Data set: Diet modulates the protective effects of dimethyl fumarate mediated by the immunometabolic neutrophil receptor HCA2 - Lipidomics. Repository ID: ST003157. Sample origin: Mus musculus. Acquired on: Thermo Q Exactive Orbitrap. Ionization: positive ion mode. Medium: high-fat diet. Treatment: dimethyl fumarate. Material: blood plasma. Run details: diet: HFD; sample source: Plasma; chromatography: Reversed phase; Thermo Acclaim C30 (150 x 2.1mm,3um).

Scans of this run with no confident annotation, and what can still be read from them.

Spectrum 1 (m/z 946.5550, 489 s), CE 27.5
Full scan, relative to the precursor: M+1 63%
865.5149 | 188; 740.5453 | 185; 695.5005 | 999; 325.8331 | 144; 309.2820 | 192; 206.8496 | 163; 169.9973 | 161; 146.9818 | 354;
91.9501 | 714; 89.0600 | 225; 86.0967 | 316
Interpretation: Fragments with one fitting formula: 89.0600 C4H9O2+, 86.0967 C5H12N+. Commonly read as 89.0600 (polyethylene glycol unit), 86.0967 (leucine or isoleucine immonium), though other structures fit. Formula: undetermined. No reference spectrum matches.

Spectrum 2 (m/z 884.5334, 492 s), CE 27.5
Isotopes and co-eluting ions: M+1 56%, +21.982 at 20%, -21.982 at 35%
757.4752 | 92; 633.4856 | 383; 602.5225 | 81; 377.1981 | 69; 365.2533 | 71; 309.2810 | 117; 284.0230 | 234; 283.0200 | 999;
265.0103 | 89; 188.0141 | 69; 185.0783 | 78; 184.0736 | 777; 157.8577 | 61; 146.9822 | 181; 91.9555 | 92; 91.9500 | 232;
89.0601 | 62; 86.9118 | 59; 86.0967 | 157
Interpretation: Fragments with one fitting formula: 89.0601 C4H9O2+, 86.0967 C5H12N+. Formula: undetermined. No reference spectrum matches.

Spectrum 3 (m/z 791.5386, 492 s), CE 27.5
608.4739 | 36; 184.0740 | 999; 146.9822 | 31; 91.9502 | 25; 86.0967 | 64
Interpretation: Tentative composition C43H78NNaO8P+. What was isolated is the M+1 isotope of that ion. The spectrum may be mixed.
